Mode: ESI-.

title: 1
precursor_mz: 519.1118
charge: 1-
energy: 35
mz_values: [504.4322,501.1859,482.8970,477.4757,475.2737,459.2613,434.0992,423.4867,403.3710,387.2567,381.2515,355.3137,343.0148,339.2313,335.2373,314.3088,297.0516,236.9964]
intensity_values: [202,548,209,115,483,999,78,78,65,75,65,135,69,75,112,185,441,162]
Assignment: Best ion formula, uncertain: C24H23O13-. Possibly formed in the source. Some main peaks are unassigned, so the spectrum may be mixed. Retention time: 43.3 min.

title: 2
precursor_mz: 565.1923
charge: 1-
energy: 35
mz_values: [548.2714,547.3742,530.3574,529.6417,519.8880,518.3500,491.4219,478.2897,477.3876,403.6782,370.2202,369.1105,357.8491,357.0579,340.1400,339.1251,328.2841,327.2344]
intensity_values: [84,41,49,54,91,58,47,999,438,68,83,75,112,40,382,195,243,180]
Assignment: Best ion formula, uncertain: C27H33O13-. Some main peaks are unassigned, so the spectrum may be mixed. Retention time: 43.3 min.

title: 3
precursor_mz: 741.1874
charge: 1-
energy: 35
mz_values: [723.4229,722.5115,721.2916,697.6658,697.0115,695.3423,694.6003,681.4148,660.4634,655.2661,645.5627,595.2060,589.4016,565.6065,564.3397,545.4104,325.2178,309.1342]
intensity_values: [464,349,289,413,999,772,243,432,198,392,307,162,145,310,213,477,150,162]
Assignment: Best ion formula, uncertain: C32H37O20-. Some main peaks are unassigned, so the spectrum may be mixed. Retention time: 43.3 min.

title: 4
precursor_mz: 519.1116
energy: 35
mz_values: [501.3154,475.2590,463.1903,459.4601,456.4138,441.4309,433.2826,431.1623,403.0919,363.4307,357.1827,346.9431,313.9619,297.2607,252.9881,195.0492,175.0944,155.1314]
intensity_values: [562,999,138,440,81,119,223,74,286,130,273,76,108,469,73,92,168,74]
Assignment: Best ion formula, uncertain: C24H23O13-. Possibly formed in the source. Some main peaks are unassigned, so the spectrum may be mixed. The spectrum may be mixed. Retention time: 43.3 min.

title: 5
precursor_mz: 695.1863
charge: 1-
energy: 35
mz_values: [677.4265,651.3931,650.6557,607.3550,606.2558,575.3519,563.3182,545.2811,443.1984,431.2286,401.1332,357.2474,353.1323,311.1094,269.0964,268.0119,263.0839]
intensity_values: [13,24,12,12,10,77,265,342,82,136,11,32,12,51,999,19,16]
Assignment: Best ion formula, uncertain: C31H35O18-. Another ion of the same compound would help confirm this. Estimated probability 0.54. Retention time: 43.3 min.
Assigned peaks: 269.0964 = C20H13O-

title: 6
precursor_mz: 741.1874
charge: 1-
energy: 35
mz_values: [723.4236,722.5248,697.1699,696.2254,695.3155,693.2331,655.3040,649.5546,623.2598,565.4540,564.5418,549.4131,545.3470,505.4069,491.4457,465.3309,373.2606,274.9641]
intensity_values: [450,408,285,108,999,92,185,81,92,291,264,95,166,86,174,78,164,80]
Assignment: Best ion formula, uncertain: C32H37O20-. Some main peaks are unassigned, so the spectrum may be mixed. Retention time: 43.4 min.

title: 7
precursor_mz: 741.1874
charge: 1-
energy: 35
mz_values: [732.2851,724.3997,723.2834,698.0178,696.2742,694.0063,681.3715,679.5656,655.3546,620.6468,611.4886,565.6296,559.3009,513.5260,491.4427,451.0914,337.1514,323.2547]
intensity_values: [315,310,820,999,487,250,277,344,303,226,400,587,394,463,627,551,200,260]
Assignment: Best ion formula, uncertain: C32H37O20-. Some main peaks are unassigned, so the spectrum may be mixed. Retention time: 43.4 min.

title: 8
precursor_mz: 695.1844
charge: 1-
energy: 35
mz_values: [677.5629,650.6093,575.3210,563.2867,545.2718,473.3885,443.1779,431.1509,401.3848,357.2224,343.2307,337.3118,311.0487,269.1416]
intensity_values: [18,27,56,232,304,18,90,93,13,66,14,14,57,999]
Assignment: Best ion formula, uncertain: C31H35O18-. Another ion of the same compound would help confirm this. Retention time: 43.4 min.

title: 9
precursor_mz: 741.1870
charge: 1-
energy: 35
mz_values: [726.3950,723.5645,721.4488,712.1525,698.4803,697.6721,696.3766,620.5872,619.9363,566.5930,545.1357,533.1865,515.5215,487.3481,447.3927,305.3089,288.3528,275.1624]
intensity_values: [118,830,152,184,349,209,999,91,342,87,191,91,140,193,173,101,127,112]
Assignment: Best ion formula, uncertain: C32H37O20-. Some main peaks are unassigned, so the spectrum may be mixed. Retention time: 43.4 min.

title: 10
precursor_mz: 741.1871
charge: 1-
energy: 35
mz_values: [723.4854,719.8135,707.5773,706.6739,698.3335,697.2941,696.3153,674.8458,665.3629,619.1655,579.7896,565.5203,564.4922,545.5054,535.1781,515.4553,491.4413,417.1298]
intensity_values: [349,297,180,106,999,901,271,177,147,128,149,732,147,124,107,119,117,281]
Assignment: Best ion formula, uncertain: C32H37O20-. Some main peaks are unassigned, so the spectrum may be mixed. Retention time: 43.4 min.

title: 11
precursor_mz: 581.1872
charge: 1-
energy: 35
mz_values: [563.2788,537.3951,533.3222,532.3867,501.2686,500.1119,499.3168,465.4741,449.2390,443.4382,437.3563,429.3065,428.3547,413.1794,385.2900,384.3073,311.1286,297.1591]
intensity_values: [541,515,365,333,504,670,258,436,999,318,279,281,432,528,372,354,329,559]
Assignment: Best ion formula, uncertain: C27H33O14-. Some main peaks are unassigned, so the spectrum may be mixed. Retention time: 43.6 min.

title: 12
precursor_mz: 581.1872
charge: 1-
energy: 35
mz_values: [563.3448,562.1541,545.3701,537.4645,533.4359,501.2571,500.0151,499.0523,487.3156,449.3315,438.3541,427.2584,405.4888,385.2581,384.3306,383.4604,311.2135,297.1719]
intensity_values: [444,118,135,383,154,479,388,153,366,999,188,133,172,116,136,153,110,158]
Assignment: Best ion formula, uncertain: C27H33O14-. Some main peaks are unassigned, so the spectrum may be mixed. Retention time: 43.6 min.

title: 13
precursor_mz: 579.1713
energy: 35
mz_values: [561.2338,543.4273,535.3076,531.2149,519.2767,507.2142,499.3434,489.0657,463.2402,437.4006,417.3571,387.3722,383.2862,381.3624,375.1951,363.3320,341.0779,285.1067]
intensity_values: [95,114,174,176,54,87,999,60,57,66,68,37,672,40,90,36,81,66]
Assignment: Best ion formula, uncertain: C27H31O14-. Some main peaks are unassigned, so the spectrum may be mixed. Retention time: 43.7 min.

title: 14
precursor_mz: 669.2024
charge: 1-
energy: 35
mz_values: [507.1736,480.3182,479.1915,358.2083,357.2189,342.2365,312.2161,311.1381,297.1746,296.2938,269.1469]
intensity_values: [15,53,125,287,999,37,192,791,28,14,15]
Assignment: Formula candidates: C24H38N4O16P- (score 0.11, explains 94%). Retention time: 43.8 min.

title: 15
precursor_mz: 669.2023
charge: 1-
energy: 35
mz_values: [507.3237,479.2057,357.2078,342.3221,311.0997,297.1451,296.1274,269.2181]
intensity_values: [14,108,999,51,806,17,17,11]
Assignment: Formula candidates: C22H41N2O19S- (score 0.51, explains 88%). Under C22H41N2O19S-: fragments: 479.2057 C20H35N2O9S-, 311.0997 C11H19O10-. Retention time: 43.8 min.

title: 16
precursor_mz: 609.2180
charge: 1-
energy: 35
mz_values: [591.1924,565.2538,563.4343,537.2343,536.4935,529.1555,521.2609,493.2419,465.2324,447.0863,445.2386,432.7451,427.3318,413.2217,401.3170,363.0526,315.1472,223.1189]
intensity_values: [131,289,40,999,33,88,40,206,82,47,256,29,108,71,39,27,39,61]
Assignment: Best ion formula, uncertain: C29H37O14-. Estimated probability 0.60. Retention time: 44.1 min.
Assigned peaks: 537.2343 = C27H37O11- loss of C2O3; 529.1555 = C23H29O14- loss of C6H8; 223.1189 = C9H19O6-

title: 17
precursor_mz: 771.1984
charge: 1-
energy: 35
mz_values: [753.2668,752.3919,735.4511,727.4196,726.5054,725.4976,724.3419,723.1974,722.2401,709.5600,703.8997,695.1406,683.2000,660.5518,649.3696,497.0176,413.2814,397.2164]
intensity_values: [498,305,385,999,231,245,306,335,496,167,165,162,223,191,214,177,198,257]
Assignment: Best ion formula, uncertain: C33H39O21-. Some main peaks are unassigned, so the spectrum may be mixed. Retention time: 44.2 min.

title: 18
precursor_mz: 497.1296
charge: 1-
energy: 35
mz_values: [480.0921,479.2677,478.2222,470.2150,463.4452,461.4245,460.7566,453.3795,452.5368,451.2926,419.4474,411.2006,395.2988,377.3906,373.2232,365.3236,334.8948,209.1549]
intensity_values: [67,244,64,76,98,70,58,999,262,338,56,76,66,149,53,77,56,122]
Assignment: Best ion formula, uncertain: C22H25O13-. Some main peaks are unassigned, so the spectrum may be mixed. Retention time: 44.4 min.

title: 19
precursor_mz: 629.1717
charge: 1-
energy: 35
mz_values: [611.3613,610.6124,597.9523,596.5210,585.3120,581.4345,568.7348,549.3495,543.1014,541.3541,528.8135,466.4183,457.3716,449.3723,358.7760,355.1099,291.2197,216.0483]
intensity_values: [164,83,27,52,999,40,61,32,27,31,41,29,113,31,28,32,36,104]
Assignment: Best ion formula, uncertain: C27H33O17-. Some main peaks are unassigned, so the spectrum may be mixed. Retention time: 44.5 min.

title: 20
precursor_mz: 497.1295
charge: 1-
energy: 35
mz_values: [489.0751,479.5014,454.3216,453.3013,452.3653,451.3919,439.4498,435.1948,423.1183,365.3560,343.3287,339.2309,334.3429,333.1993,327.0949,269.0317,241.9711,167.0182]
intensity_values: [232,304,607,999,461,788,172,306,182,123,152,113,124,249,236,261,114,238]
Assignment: Best ion formula, uncertain: C22H25O13-. Some main peaks are unassigned, so the spectrum may be mixed. Retention time: 44.5 min.

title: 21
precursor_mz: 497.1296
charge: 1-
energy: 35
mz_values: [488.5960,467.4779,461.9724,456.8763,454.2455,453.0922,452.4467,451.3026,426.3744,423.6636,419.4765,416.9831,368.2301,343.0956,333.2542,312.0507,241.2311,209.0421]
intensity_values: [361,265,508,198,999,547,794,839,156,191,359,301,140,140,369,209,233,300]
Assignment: Best ion formula, uncertain: C22H25O13-. Some main peaks are unassigned, so the spectrum may be mixed. Retention time: 44.6 min.

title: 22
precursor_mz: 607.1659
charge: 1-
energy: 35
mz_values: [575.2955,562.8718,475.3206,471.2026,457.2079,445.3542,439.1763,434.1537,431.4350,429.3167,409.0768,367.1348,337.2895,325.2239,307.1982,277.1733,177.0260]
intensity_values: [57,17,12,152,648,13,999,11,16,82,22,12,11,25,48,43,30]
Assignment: Formula candidates: C22H32N4O14P- (score 0.09, explains 75%). Retention time: 44.6 min.

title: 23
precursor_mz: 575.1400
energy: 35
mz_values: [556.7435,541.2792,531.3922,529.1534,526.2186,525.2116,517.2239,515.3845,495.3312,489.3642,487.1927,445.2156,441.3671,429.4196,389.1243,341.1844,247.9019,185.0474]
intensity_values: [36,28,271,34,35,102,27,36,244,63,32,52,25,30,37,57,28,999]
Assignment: Best ion formula, uncertain: C27H27O14-. A better scan would help confirm this. Some main peaks are unassigned, so the spectrum may be mixed. Retention time: 44.6 min.

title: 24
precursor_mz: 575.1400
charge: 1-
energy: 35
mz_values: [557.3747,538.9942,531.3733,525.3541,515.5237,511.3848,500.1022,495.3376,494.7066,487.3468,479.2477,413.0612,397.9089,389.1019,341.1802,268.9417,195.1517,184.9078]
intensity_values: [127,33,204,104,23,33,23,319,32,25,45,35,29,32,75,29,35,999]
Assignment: Best ion formula, uncertain: C27H27O14-. Some main peaks are unassigned, so the spectrum may be mixed. Retention time: 44.7 min.

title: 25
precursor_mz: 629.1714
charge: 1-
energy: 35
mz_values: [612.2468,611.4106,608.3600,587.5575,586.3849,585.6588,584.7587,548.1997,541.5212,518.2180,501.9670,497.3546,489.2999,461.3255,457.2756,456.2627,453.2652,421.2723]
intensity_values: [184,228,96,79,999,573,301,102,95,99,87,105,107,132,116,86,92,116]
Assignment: Best ion formula, uncertain: C27H33O17-. Some main peaks are unassigned, so the spectrum may be mixed. Retention time: 44.7 min.

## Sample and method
Listed for the study as a whole: Petroselinum crispum, blank sample
Mass spectrometer: LTQ-FT (Thermo Fisher Scientific)
Sample metadata: treatment: cultivation shelf grown, 15N labeled; cultivar: Paramount; organism: Petroselinum crispum; tissue: root
Study: LC-MS analysis of parsley
